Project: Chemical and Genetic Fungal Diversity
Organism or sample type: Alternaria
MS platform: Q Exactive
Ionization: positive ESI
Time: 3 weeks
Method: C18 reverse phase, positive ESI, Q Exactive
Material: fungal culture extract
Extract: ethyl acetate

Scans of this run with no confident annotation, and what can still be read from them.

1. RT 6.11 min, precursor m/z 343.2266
[343.2278[749] (precursor), 325.2166[125] (C22H29O2+ (loss of H2O)), 311.2005[162] (C21H27O2+ (loss of CH4O)), 300.2019[128], 299.1982[999], 293.1902[156] (C21H25O+ (loss of CH6O2)), 189.1639[349] (C14H21+ (loss of C8H10O3)), 187.1483[257] (C14H19+ (loss of C8H12O3)), 155.0704[290] (C8H11O3+ (loss of C14H20)), 147.1170[208] (C11H15+ (loss of C11H16O3)), 145.1012[202] (C11H13+ (loss of C11H18O3)), 133.1013[98] (C10H13+), 123.0441[369] (C7H7O2+), 119.0856[162] (C9H11+), 109.1013[643] (C8H13+), 107.0856[95] (C8H11+), 95.0857[98] (C7H11+), 95.0492[374] (C6H7O+), 88.0758[107], 81.0700[103] (C6H9+), 67.0544[148] (C5H7+), 60.0447[131]]
Assignment: The ion is C22H31O3+. Likely class: Prenol lipids. Confidence 1.00.

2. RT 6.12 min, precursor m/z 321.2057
[321.2064[244] (precursor), 303.1953[757] (C19H27O3+ (loss of H2O)), 303.1593[163], 285.1848[242] (C19H25O2+ (loss of 2 H2O)), 261.1852[514] (C17H25O2+ (loss of C2H4O2)), 257.1899[221] (C18H25O+ (loss of CH2O2 + H2O)), 243.1747[361] (C17H23O+ (loss of C2H6O3)), 231.1383[166] (C15H19O2+ (loss of C4H10O2)), 231.0653[243], 215.1795[183] (C16H23+ (loss of C3H6O4)), 189.1276[302] (C13H17O+ (loss of C6H12O3)), 163.1483[246] (C12H19+ (loss of C7H10O4)), 163.1119[201] (C11H15O+ (loss of C8H14O3)), 161.1325[999] (C12H17+ (loss of C7H12O4)), 145.1013[189] (C11H13+ (loss of C8H16O4)), 121.1012[208] (C9H13+), 119.0857[233] (C9H11+), 109.1012[183] (C8H13+), 105.0700[303] (C8H9+), 95.0856[237] (C7H11+), 81.0700[164] (C6H9+), 62.0603[675]]
Assignment: C19H29O4+; most likely C19H28O4 as [M+H]+. No structure assigned. Confidence 0.88.

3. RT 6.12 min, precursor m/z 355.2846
[338.1387[665], 337.2738[516] (C21H37O3+ (loss of H2O)), 263.2371[928] (C18H31O+ (loss of C3H8O3)), 245.2265[788] (C18H29+ (loss of C3H10O4)), 175.1483[229] (C13H19+ (loss of C8H20O4)), 163.1482[275] (C12H19+ (loss of C9H20O4)), 161.1326[268] (C12H17+ (loss of C9H22O4)), 149.1326[284] (C11H17+), 147.1169[233] (C11H15+), 135.1169[299] (C10H15+), 133.1013[263] (C10H13+), 123.1168[397] (C9H15+), 121.1012[470] (C9H13+), 109.1013[660] (C8H13+), 107.0856[289] (C8H11+), 97.1012[373] (C7H13+), 95.0856[999] (C7H11+), 93.0699[293] (C7H9+), 83.0856[438] (C6H11+), 81.0700[988] (C6H9+), 69.0700[440] (C5H9+), 67.0544[588] (C5H7+)]
Assignment: C21H39O4+; most likely C21H38O4 as [M+H]+. No structure assigned. Confidence 0.97.

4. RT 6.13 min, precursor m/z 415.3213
[415.3200[179] (precursor), 398.2697[169], 312.1704[108], 272.2094[115], 271.2059[670] (C19H27O+ (loss of C8H16O2)), 269.1904[75] (C19H25O+ (loss of C8H18O2)), 254.1986[69], 253.1952[336] (C19H25+ (loss of C8H18O3)), 200.0919[139], 188.0555[63], 173.1327[53] (C13H17+), 159.1170[88] (C12H15+), 157.1013[113] (C12H13+), 147.1170[74] (C11H15+), 125.0961[94] (C8H13O+), 121.1012[89] (C9H13+), 120.0890[66], 119.0856[999] (C9H11+), 109.1013[60] (C8H13+), 107.0856[68] (C8H11+), 69.0700[108] (C5H9+), 58.0655[196]]
Assignment: [M+H]+ of C27H42O3; probably diosgenin, CC1CCC2(OC1)OC1CC3C4CC=C5CC(O)CCC5(C)C4CCC3(C)C1C2C or a near isomer. Confidence 0.72.
Structure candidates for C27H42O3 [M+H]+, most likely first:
  diosgenin, CC1CCC2(OC1)OC1CC3C4CC=C5CC(O)CCC5(C)C4CCC3(C)C1C2C (0.21)
  CC1CCC2(OC1)OC1CC3C4CC(O)C5CC=CCC5(C)C4CCC3(C)C1C2C (0.07)
  Pseudodiosgenin, CC1=C(CCC(C)CO)OC2CC3C4CC=C5CC(O)CCC5(C)C4CCC3(C)C12 (0.04)
  not listed (0.68)

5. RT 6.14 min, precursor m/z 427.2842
[427.2836[999] (precursor), 410.2759[58], 409.2722[264], 391.2617[54], 367.2632[67] (C25H35O2+ (loss of C2H4O2)), 351.2323[56] (C24H31O2+ (loss of C3H8O2)), 297.2214[45] (C21H29O+ (loss of C6H10O3)), 273.1852[80] (C18H25O2+ (loss of C9H14O2)), 269.1903[59] (C19H25O+ (loss of C8H14O3)), 267.1746[248] (C19H23O+ (loss of C8H16O3)), 214.1076[60], 173.0962[65] (C12H13O+), 161.0962[56] (C11H13O+), 131.0857[105] (C10H11+), 113.0598[71] (C6H9O2+), 107.0856[62] (C8H11+), 97.0649[54] (C6H9O+), 95.0856[58] (C7H11+), 95.0492[49] (C6H7O+), 85.0649[84] (C5H9O+), 81.0699[50] (C6H9+), 69.0701[53] (C5H9+)]
Assignment: C27H39O4+; most likely C27H38O4 as [M+H]+. No structure assigned. Likely class: Steroids and steroid derivatives. Confidence 0.85.

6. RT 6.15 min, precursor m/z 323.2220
[305.2113[908] (C19H29O3+ (loss of H2O)), 273.1856[210] (C18H25O2+ (loss of CH6O2)), 263.2370[146], 163.1118[541] (C11H15O+ (loss of C8H16O3)), 161.1326[150] (C12H17+ (loss of C7H14O4)), 145.1013[191] (C11H13+ (loss of C8H18O4)), 137.0599[980] (C8H9O2+ (loss of C11H22O2)), 135.1169[259] (C10H15+ (loss of C9H16O4)), 121.1012[239] (C9H13+), 119.0857[155] (C9H11+), 109.1014[229] (C8H13+), 109.0649[546] (C7H9O+), 107.0856[270] (C8H11+), 97.1013[207] (C7H13+), 95.0856[376] (C7H11+), 93.0700[353] (C7H9+), 83.0856[180] (C6H11+), 81.0700[401] (C6H9+), 79.0543[200] (C6H7+), 69.0700[243] (C5H9+), 67.0544[214] (C5H7+), 62.0603[999]]
Assignment: The ion is C19H31O4+. Confidence 1.00.

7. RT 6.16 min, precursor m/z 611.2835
[611.2833[999] (precursor), 584.2932[17], 583.2894[89] (C32H40N4NaO5+ (loss of CO)), 567.2934[9] (C32H40N4NaO4+ (loss of CO2)), 515.2346[9], 514.2316[56] (C28H33N3NaO5+ (loss of C5H7NO)), 492.2296[25], 491.2266[175] (C25H32N4NaO5+ (loss of C8H8O)), 486.2372[15] (C27H33N3NaO4+ (loss of C6H7NO2)), 469.2287[10], 468.2261[59] (C27H31N3NaO3+ (loss of C6H9NO3)), 463.2314[10] (C24H32N4NaO4+ (loss of C9H8O2)), 415.1628[56], 395.1767[14], 394.1736[107] (C20H25N3NaO4+), 348.1678[29] (C19H23N3NaO2+), 335.1765[8], 334.1737[90] (C15H25N3NaO4+), 318.1100[18] (C18H17NNaO3+), 295.1054[58] (C15H16N2NaO3+), 237.1212[42] (C10H18N2NaO3+), 138.0527[34] (C5H9NNaO2+)]
Assignment: Ion formula probably C33H40N4NaO6+. Confidence 0.58.
Structure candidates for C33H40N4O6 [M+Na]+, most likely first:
  CC(C)C1NC(=O)C2CCCN2C(=O)C(Cc2ccccc2)NC(=O)C(Cc2ccccc2)OC(=O)C2CCCN2C1=O (in silico) (0.13)
  not listed (0.87)

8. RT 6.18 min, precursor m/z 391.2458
[391.2458[999] (precursor), 336.0038[7], 317.2089[8], 287.1637[13], 207.0991[9], 190.0502[12], 177.0888[10], 167.0340[94] (C8H7O4+), 150.0269[32], 149.0235[702] (C8H5O3+), 145.0971[21], 131.0861[11], 123.0553[14], 109.1013[10], 107.0857[9], 95.0857[9], 86.0601[10], 81.0699[12], 71.0857[111] (C5H11+), 69.0701[12], 57.0702[77] (C4H9+)]
Assignment: C21H36NaO5+; most likely C21H36O5 as [M+Na]+. No structure assigned. This scan alone may not settle the call. Confidence 0.88.

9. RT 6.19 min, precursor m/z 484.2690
[484.2675[999] (precursor), 440.2153[103], 439.2117[638], 409.1632[56], 367.2277[42] (C24H31O3+ (loss of C2H8NNaO3)), 363.1596[31], 287.0554[48], 284.2588[229] (C17H34NO2+), 271.1673[174] (C16H24NaO2+), 227.2008[99] (C14H27O2+), 198.1125[32] (C10H16NO3+), 174.0677[33], 163.1119[66] (C11H15O+), 123.1169[94] (C9H15+), 121.1014[76] (C9H13+), 107.0856[30] (C8H11+), 107.0493[54] (C7H7O+), 102.0914[55] (C5H12NO+), 95.0856[34] (C7H11+), 93.0700[37] (C7H9+), 81.0700[54] (C6H9+), 69.0701[138] (C5H9+)]
Assignment: Ion formula probably C26H39NNaO6+. This scan alone may not settle the call. Confidence 0.58.

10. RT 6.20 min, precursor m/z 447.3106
[447.3125[654] (precursor), 430.3031[125], 429.3001[781] (C27H41O4+ (loss of H2O)), 411.2895[325] (C27H39O3+ (loss of 2 H2O)), 393.2785[176] (C27H37O2+ (loss of 3 H2O)), 392.0668[999], 371.2584[155] (C24H35O3+ (loss of C3H8O2)), 345.0172[108], 336.0043[238], 299.2368[162] (C21H31O+ (loss of C6H12O4)), 287.2007[469] (C19H27O2+ (loss of C8H16O3)), 281.2264[107] (C21H29+ (loss of C6H14O5)), 270.1936[102], 269.1903[827] (C19H25O+ (loss of C8H18O4)), 267.1746[133], 251.1793[152], 214.1075[112], 143.1067[104] (C8H15O2+), 113.0598[519] (C6H9O2+), 95.0492[99] (C6H7O+), 85.0649[525] (C5H9O+), 67.0544[112] (C5H7+)]
Assignment: The ion is C27H43O5+. Likely class: Steroids and steroid derivatives. Confidence 1.00.

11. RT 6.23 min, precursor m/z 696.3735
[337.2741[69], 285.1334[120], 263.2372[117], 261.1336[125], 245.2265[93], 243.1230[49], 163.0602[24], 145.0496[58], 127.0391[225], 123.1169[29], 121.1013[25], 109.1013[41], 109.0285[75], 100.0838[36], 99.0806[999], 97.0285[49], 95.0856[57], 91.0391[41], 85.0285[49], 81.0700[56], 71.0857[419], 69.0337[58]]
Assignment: Fragments with one fitting formula: 145.0496 C6H9O4+, 127.0391 C6H7O3+, 109.0285 C6H5O2+, 99.0806 C6H11O+, 95.0856 C7H11+, 81.0700 C6H9+, 71.0857 C5H11+, 69.0337 C4H5O+. Formula candidates: C39H54NO10+ 0.30.

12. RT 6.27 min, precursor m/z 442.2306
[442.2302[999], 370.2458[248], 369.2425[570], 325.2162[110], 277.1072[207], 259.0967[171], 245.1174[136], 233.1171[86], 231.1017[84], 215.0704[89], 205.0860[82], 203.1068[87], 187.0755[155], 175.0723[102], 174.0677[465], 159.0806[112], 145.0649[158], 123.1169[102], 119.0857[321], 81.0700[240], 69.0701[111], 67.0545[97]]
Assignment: Fragments with one fitting formula: 123.1169 C9H15+, 119.0857 C9H11+, 81.0700 C6H9+, 69.0701 C5H9+, 67.0545 C5H7+.

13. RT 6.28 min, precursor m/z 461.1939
[461.1933[999] (precursor), 443.0966[21], 325.0682[118] (C16H14NaO6+ (loss of C10H16)), 299.0902[20], 298.0718[157], 297.0692[622], 296.0656[415] (C15H13NaO5+•), 287.2001[29] (C19H27O2+ (loss of C7H3NaO4)), 269.1917[14], 214.1075[16], 181.0864[15], 178.0496[14], 150.0546[13], 135.0805[34] (C9H11O+), 120.0890[40], 119.0856[320] (C9H11+), 109.1013[16], 107.0858[20], 95.0857[20], 93.0700[16], 81.0700[22], 69.0701[34] (C5H9+)]
Assignment: C26H30NaO6+; most likely C26H30O6 as [M+Na]+. No structure assigned. Confidence 0.80.

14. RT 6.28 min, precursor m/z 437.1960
[437.1959[484] (precursor), 395.1851[36], 367.1905[19], 365.1746[51] (C23H25O4+ (loss of C3H4O2)), 275.0914[89] (C15H15O5+ (loss of C11H14O)), 231.0652[31], 163.1118[191] (C11H15O+), 145.1013[37], 135.1170[20], 121.1012[42] (C9H13+), 121.0649[195] (C8H9O+), 108.0526[17], 107.0855[33], 107.0492[420] (C7H7O+), 95.0492[60] (C6H7O+), 93.0700[62] (C7H9+), 79.0543[46] (C6H7+), 70.0733[31], 69.0700[999] (C5H9+), 67.0544[17], 57.0702[28], 55.0182[24]]
Assignment: Ion formula probably C26H29O6+. Confidence 0.56.

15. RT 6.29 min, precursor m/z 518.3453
[518.3457[353] (precursor), 477.1893[54], 431.2762[18], 322.2434[50], 321.2401[579] (C18H34NaO3+ (loss of C10H15NO3)), 221.0980[47], 220.0946[999] (C10H15NNaO3+), 146.9822[15], 69.0700[15]]
Assignment: Ion formula probably C28H49NNaO6+. Confidence 0.63.
